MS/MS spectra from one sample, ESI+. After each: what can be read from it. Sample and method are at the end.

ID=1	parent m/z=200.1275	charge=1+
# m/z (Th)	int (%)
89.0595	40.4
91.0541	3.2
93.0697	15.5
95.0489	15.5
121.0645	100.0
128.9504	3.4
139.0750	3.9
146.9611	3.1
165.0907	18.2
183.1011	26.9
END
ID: [M+NH4]+ of C10H14O3; best candidate, uncertain: 2-(2-phenoxyethoxy)ethanol, OCCOCCOc1ccccc1. Elutes at 2.6 min.
Assigned peaks: 89.0595 = C4H9O2+ loss of C6H9NO | 93.0697 = C7H9+ loss of C3H9NO3 | 95.0489 = C6H7O+ loss of C4H11NO2 | 121.0645 = C8H9O+ loss of C2H9NO2 | 165.0907 = C10H13O2+ loss of H2O + NH3 | 183.1011 = C10H15O3+ loss of NH3
Structure candidates for C10H14O3 [M+NH4]+, most likely first: 2-(2-phenoxyethoxy)ethanol, OCCOCCOc1ccccc1 0.66 | not listed 0.34

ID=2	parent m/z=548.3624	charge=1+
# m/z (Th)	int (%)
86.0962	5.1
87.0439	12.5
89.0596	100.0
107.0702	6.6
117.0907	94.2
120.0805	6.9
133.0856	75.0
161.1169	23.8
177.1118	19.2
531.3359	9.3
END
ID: Best ion formula, uncertain: C24H54NO12+. The call may need more than this one scan. Elutes at 2.6 min.
Assigned peaks: 87.0439 = C4H7O2+ | 89.0596 = C4H9O2+ | 107.0702 = C4H11O3+ | 117.0907 = C6H13O2+ | 133.0856 = C6H13O3+ | 161.1169 = C8H17O3+ | 177.1118 = C8H17O4+ | 531.3359 = C24H51O12+ loss of NH3

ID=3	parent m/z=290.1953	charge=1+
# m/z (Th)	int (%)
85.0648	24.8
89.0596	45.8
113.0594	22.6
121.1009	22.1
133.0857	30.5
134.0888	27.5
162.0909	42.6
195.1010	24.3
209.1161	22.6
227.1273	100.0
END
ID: Best ion formula, uncertain: C14H28NO5+. Elutes at 2.6 min.
Assigned peaks: 85.0648 = C5H9O+ | 89.0596 = C4H9O2+ | 113.0594 = C6H9O2+ loss of C8H19NO3 | 121.1009 = C9H13+ loss of C5H15NO5 | 133.0857 = C6H13O3+ loss of C8H15NO2 | 195.1010 = C11H15O3+ loss of C3H13NO2 | 209.1161 = C12H17O3+ loss of C2H11NO2 | 227.1273 = C12H19O4+ loss of C2H9NO

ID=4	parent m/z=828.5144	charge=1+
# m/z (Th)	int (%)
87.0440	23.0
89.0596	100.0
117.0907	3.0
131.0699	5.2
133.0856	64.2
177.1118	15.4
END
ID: Likely OCCOCCOCCOCCOCCOCCOCCOCCOCCOCCOCCOCCOCCOCCOCCOCCOCCOCCO (C36H74O19, [M+NH4]+). Likely class: Organooxygen compounds. Elutes at 2.6 min.
Assigned peaks: 87.0440 = C4H7O2+ | 89.0596 = C4H9O2+ (piece *CCOCCO) | 131.0699 = C6H11O3+ | 133.0856 = C6H13O3+ (piece *CCOCCOCCO) | 177.1118 = C8H17O4+ (piece *CCOCCOCCOCCO)
Structure candidates for C36H74O19 [M+NH4]+, most likely first: OCCOCCOCCOCCOCCOCCOCCOCCOCCOCCOCCOCCOCCOCCOCCOCCOCCOCCO 0.70 | not listed 0.30

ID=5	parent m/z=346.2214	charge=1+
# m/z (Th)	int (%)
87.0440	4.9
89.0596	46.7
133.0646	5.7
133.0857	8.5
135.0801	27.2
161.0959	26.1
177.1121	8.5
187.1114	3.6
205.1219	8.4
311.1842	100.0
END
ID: Ion C17H32NO6+, likely [M+NH4]+ of C17H28O6; structure open. Elutes at 2.7 min.
Assigned peaks: 87.0440 = C4H7O2+ | 89.0596 = C4H9O2+ | 133.0646 = C9H9O+ | 133.0857 = C6H13O3+ | 135.0801 = C9H11O+ | 161.0959 = C11H13O+ loss of C6H19NO5 | 177.1121 = C8H17O4+ loss of C9H15NO2 | 311.1842 = C17H27O5+ loss of H2O + NH3

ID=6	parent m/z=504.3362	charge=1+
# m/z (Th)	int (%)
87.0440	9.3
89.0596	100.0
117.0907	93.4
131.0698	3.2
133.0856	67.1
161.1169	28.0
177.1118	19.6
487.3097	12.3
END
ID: [M+NH4]+ of C22H46O11; best candidate, uncertain: CCOCCOCCOCCOCCOCCOCCOCCOCCOCCOCCO. Likely class: Organooxygen compounds. Elutes at 2.6 min.
Assigned peaks: 87.0440 = C4H7O2+ | 89.0596 = C4H9O2+ | 117.0907 = C6H13O2+ | 133.0856 = C6H13O3+ | 161.1169 = C8H17O3+ | 177.1118 = C8H17O4+ | 487.3097 = C22H47O11+ loss of NH3
Structure candidates for C22H46O11 [M+NH4]+, most likely first: CCOCCOCCOCCOCCOCCOCCOCCOCCOCCOCCO 0.60 | not listed 0.40

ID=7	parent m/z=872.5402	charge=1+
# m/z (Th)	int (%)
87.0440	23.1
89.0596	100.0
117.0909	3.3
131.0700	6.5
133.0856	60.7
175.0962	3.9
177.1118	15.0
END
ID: Likely OCCOCCOCCOCCOCCOCCOCCOCCOCCOCCOCCOCCOCCOCCOCCOCCOCCOCCOCCO (C38H78O20, [M+NH4]+). Likely class: Organooxygen compounds. Elutes at 2.7 min.
Assigned peaks: 87.0440 = C4H7O2+ | 89.0596 = C4H9O2+ (piece *CCOCCO) | 131.0700 = C6H11O3+ | 133.0856 = C6H13O3+ (piece *CCOCCOCCO) | 177.1118 = C8H17O4+ (piece *CCOCCOCCOCCO)
Structure candidates for C38H78O20 [M+NH4]+, most likely first: OCCOCCOCCOCCOCCOCCOCCOCCOCCOCCOCCOCCOCCOCCOCCOCCOCCOCCOCCO 0.73 | not listed 0.27

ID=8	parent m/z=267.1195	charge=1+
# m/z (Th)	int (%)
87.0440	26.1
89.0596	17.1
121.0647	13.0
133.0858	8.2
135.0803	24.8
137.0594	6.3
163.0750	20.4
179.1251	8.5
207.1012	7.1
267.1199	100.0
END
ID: Best ion formula, uncertain: C12H20NaO5+. This ion alone may not settle the call. Elutes at 2.6 min.
Assigned peaks: 87.0440 = C4H7O2+ loss of C8H13NaO3 | 89.0596 = C4H9O2+ loss of C8H11NaO3 | 121.0647 = C8H9O+ loss of C4H11NaO4 | 133.0858 = C6H13O3+ loss of C6H7NaO2 | 135.0803 = C9H11O+ loss of C3H9NaO4 | 137.0594 = C8H9O2+ loss of C4H11NaO3 | 163.0750 = C10H11O2+ loss of C2H9NaO3 | 207.1012 = C12H15O3+ loss of H5NaO2 | 267.1199 = C12H20NaO5+ precursor

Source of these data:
Sample origin: Homo sapiens
Acquired on: Q Exactive
Preparation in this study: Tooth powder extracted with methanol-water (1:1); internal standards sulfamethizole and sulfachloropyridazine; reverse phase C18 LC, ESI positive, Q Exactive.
Clinical group: no disease reported
Extract: methanol-water (1:1)
Material: tooth powder
Method: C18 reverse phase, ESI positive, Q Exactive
Project: phase2 1000 teeth
Repository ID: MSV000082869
